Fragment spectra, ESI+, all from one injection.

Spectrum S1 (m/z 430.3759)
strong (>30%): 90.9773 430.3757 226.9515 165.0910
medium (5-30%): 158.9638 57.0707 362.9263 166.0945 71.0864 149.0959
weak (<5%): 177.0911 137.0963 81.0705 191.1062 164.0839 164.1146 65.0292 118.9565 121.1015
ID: Best ion formula, uncertain: C29H49O2+. The selected precursor is its M+1 isotope peak. Retention 15.3 min.

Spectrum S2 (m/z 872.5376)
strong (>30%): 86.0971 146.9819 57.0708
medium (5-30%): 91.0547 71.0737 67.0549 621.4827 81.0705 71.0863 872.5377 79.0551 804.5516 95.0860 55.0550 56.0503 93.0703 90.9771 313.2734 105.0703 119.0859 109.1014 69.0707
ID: No formula scored well. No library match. Retention 15.5 min.

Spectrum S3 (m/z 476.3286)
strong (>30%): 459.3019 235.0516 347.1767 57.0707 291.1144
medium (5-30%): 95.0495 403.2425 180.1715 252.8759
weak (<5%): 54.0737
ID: Best ion formula, uncertain: C28H47NO3P+. This ion alone may not settle the call. Retention 15.4 min.

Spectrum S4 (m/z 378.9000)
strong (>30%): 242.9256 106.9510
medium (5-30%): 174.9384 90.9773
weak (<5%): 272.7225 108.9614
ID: Likely inorganic or metal-containing ion. Confidence 0.80. Retention 15.5 min.

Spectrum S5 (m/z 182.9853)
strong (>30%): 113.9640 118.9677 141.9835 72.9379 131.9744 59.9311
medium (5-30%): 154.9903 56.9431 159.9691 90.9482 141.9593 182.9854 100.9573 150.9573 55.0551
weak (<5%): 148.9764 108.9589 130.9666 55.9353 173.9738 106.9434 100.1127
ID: Likely inorganic or metal-containing ion. Confidence 0.80. Retention 15.5 min.

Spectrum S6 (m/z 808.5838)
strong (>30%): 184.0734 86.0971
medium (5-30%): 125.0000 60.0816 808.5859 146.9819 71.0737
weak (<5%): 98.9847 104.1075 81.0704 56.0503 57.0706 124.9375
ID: Best ion formula, uncertain: C44H84NNaO8P+. Likely class: Glycerophospholipids. Confidence 0.52. Retention 15.5 min.
Peak formulas, by exact mass: m/z 60.0816 C3H10N+; m/z 86.0971 C5H12N+; m/z 146.9819 C2H5NaO4P+; m/z 808.5859 C44H84NNaO8P+ (precursor)

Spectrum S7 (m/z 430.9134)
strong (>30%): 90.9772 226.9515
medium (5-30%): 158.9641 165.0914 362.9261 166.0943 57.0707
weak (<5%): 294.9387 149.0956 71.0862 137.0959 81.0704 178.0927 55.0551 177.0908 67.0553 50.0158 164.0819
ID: Likely inorganic or metal-containing ion. Confidence 0.80. Retention 15.3 min.

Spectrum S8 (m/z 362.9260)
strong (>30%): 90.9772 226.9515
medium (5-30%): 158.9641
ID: Likely inorganic or metal-containing ion. Confidence 0.80. Retention 15.4 min.

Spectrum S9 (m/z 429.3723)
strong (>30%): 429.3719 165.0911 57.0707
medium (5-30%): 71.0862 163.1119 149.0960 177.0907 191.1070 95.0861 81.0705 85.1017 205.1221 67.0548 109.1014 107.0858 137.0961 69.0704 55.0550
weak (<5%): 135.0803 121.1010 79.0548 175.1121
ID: No formula scored well. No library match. Retention 15.3 min.

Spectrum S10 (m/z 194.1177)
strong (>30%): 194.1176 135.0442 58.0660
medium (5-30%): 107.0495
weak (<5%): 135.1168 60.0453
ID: [M]+ of C11H16NO2; best candidate, uncertain: (4-carboxyphenyl)methyl-trimethylazanium, C[N+](C)(C)Cc1ccc(C(=O)O)cc1. Confidence 0.57. Retention 15.5 min.
Peak formulas, by exact mass: m/z 58.0660 C3H8N+ (C8H8O2 lost); m/z 107.0495 C7H7O+ (C4H9NO lost); m/z 135.0442 C8H7O2+ (C3H9N lost); m/z 135.1168 C10H15+ (CHNO2 lost); m/z 194.1176 C11H16NO2+ (precursor)
Chance of each structure for C11H16NO2 [M]+: (4-carboxyphenyl)methyl-trimethylazanium, C[N+](C)(C)Cc1ccc(C(=O)O)cc1, p=57%; (3-carboxyphenyl)methyl-trimethylazanium, C[N+](C)(C)Cc1cccc(C(=O)O)c1, p=6%; not listed, p=37%

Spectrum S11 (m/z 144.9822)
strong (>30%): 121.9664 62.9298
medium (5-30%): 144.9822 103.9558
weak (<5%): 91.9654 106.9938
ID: Likely inorganic or metal-containing ion. Confidence 0.80. Retention 15.4 min.

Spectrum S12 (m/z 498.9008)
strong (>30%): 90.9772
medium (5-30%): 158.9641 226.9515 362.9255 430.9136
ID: Likely inorganic or metal-containing ion. Confidence 0.80. Retention 15.5 min.

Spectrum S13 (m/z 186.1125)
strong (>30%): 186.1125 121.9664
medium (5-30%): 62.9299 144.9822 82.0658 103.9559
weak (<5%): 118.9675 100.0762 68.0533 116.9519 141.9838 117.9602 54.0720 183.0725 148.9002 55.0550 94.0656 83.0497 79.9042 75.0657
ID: Likely inorganic or metal-containing ion. This scan alone may not settle the call. Confidence 0.74. Retention 15.5 min.

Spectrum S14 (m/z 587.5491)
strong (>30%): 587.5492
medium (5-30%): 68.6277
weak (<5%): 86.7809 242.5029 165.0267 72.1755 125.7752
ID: The ion is C36H72N2NaO2+. This ion alone may not settle the call. Retention 15.4 min.

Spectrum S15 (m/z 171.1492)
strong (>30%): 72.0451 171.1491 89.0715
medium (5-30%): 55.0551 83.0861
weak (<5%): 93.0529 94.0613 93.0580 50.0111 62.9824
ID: Likely formula C9H18N2O ([M+H]+, ion C9H19N2O+). Confidence 0.90. Retention 15.4 min.
Peak formulas, by exact mass: m/z 55.0551 C4H7+ (C5H12N2O lost); m/z 72.0451 C3H6NO+ (C6H13N lost); m/z 83.0861 C6H11+ (C3H8N2O lost); m/z 89.0715 C3H9N2O+ (C6H10 lost); m/z 171.1491 C9H19N2O+ (precursor)
Chance of each structure for C9H18N2O [M+H]+: 3-Cyclohexyl-1,1-dimethylurea, CN(C)C(=O)NC1CCCCC1, p=28%; not listed, p=72%

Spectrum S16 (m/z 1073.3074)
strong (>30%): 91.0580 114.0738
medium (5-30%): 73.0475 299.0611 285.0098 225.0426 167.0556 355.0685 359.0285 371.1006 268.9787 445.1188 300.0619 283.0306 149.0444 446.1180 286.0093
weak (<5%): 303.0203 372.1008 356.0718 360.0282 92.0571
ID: Likely siloxane background ion. This scan alone may not settle the call. Confidence 0.93. Retention 15.3 min.

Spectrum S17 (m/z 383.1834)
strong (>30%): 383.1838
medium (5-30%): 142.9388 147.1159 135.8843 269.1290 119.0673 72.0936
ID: Best ion formula, uncertain: C21H28NaO5+. Retention 15.4 min.

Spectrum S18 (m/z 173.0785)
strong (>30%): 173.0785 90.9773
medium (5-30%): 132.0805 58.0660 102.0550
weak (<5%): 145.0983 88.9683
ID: No formula scored well. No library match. Retention 15.5 min.

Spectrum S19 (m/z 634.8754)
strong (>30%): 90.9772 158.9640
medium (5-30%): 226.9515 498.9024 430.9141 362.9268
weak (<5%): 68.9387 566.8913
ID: Likely inorganic or metal-containing ion. Confidence 0.80. Retention 15.4 min.

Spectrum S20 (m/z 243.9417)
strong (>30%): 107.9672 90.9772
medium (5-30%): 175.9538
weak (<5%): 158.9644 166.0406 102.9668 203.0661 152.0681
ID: Likely inorganic or metal-containing ion. Confidence 0.80. Retention 15.4 min.

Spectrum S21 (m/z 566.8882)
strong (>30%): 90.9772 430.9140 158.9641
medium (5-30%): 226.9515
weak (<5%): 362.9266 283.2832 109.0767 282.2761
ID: Likely inorganic or metal-containing ion. Confidence 0.80. Retention 15.4 min.

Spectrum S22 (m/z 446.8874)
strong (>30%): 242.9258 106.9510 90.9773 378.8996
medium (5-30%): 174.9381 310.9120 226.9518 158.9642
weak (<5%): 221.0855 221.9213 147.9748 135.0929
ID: Likely inorganic or metal-containing ion. Confidence 0.80. Retention 15.5 min.

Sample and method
Organism or sample type: Mus musculus
Acquired on: Q Exactive
Preparation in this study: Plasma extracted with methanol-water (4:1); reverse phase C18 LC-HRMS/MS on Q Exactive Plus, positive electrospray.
Strain: C57Bl/6j
Method: C18 positive, Q Exactive Plus
Health: healthy
Material: blood plasma
Treatment: control diet
Extract: methanol-water (4:1)
Study: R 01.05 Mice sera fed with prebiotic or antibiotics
